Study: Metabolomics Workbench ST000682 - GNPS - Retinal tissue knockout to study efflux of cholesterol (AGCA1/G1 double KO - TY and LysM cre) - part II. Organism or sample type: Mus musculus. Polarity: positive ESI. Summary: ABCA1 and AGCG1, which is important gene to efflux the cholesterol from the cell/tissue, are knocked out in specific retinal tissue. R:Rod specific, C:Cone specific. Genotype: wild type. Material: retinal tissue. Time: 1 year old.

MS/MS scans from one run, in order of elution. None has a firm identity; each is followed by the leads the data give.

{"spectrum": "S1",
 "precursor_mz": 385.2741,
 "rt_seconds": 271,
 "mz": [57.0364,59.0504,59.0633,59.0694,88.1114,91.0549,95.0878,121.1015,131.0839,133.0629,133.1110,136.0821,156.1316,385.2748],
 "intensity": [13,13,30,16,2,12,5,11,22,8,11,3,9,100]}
Tentative composition C25H37O3+. This scan alone may not settle the call.

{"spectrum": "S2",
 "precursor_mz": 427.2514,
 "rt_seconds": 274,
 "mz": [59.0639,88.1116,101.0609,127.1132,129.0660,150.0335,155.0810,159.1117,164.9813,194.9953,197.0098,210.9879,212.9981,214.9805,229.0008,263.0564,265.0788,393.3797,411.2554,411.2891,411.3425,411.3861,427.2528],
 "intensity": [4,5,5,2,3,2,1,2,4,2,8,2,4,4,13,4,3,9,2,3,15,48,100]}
Fragments with one fitting formula: 129.0660 C5H9N2O2+, 88.1116 C5H14N+. Formula: undetermined. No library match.

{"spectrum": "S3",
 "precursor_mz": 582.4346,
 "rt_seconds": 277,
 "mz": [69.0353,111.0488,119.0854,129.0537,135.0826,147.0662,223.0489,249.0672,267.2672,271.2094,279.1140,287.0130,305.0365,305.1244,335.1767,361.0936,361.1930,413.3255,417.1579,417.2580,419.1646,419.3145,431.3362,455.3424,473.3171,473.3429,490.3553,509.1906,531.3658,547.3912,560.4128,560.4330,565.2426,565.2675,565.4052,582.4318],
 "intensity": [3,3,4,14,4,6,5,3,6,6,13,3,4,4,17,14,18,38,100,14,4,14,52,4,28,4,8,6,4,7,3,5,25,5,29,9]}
Tentative composition C33H60NO7+. Some main peaks are unassigned, so the spectrum may be mixed.

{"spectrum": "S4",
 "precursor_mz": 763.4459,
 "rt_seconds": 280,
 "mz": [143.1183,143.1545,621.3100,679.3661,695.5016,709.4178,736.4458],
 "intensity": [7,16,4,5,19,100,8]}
Neutral losses: 3 H2O to 709.4178. Fragments with one fitting formula: 143.1545 C8H19N2+, 143.1183 C7H15N2O+. Formula: undetermined. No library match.

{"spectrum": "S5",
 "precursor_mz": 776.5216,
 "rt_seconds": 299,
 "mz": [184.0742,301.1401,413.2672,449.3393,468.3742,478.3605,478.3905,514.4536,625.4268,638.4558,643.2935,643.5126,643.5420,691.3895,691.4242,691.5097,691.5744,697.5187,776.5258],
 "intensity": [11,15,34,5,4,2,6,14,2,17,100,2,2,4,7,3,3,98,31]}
Tentative composition C44H75NO8P+.

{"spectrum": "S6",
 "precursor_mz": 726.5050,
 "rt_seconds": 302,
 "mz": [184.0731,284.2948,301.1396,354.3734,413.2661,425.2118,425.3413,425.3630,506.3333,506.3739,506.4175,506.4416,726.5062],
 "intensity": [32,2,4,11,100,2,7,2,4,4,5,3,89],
 "ion": ["C5H15NO4P+","","C11H26O7P+","C23H48NO+","C19H42O7P+","","","","","","","","C40H73NO8P+ (precursor)"]}
Likely the lipid PC 32:4 (C40H72NO8P, [M+H]+).

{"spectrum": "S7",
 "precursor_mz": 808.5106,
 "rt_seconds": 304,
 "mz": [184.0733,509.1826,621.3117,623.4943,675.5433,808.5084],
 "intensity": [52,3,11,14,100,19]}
Tentative composition C44H75NO10P+.

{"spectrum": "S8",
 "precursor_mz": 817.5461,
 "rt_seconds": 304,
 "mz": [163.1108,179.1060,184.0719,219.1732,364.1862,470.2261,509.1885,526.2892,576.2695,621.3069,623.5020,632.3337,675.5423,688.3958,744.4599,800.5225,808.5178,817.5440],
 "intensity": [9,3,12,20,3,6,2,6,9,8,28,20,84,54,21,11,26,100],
 "ion": ["C9H13N3+•","","C7H10N3O3+","","","C25H32N3O6+","","C29H40N3O6+","C32H38N3O7+","","","C36H46N3O7+","","C40H54N3O7+","C44H62N3O7+","C48H70N3O7+","","C48H73N4O7+ (precursor)"]}
Tentative composition C48H73N4O7+. This scan alone may not settle the call.

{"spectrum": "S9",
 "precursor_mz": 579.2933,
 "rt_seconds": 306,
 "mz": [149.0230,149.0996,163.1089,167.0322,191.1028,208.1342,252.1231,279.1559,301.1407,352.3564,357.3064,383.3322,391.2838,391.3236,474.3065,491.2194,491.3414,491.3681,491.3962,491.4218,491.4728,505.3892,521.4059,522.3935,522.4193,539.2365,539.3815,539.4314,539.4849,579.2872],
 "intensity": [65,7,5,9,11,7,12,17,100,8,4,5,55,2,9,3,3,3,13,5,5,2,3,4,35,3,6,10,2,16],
 "ion": ["C8H5O3+","","C9H16NaO+","C6H8NaO4+","","","","C14H24NaO4+","C16H22NaO4+","","","","","","","","","","","","","","","","","","","","","C32H44NaO8+ (precursor)"]}
Ion formula C32H44NaO8+; adduct and structure open. This scan alone may not settle the call.

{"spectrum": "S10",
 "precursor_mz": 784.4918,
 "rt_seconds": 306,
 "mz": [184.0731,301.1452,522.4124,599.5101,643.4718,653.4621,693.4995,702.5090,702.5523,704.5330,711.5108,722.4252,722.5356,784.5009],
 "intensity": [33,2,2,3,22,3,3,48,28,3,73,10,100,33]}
Tentative composition C45H71NO8P+.

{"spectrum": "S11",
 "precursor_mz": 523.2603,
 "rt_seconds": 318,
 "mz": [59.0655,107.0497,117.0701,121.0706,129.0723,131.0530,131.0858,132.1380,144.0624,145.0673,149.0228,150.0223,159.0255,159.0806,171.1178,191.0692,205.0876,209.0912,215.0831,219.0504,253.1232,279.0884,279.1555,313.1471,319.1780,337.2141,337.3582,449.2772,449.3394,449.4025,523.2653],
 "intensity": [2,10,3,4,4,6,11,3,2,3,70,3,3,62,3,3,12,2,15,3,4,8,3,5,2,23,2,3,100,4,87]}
Fragments with one fitting formula: 131.0858 C10H11+, 107.0497 C7H7O+. Formula: undetermined. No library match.

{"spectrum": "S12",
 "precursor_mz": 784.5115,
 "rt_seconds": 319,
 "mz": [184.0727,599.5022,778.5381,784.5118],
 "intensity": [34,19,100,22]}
Ion formula C42H75NO10P+; adduct and structure open. Some main peaks are unassigned, so the spectrum may be mixed.

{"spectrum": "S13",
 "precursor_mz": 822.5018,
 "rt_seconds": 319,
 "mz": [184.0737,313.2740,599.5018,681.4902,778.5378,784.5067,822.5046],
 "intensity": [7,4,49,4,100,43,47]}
Tentative composition C48H69N3NaO7+. Another ion of the same compound would help confirm this.

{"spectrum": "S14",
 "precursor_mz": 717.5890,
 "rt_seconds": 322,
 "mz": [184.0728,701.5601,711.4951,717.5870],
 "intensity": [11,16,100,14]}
Tentative composition C40H82N2O6P+. Some main peaks are unassigned, so the spectrum may be mixed.

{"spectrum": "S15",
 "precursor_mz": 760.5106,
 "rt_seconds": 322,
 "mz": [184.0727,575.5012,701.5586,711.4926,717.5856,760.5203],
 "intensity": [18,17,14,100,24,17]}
Ion formula C40H75NO10P+; adduct and structure open.

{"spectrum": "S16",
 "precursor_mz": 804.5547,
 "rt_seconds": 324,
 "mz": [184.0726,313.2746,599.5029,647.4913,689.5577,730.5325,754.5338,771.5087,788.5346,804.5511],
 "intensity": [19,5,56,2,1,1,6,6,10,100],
 "ion": ["C5H15NO4P+","C19H37O3+","C39H67O4+","","","","","","C46H77O8P+•","C46H79NO8P+ (precursor)"]}
Ion C46H79NO8P+, likely [M+H]+ of C46H78NO8P; structure open.
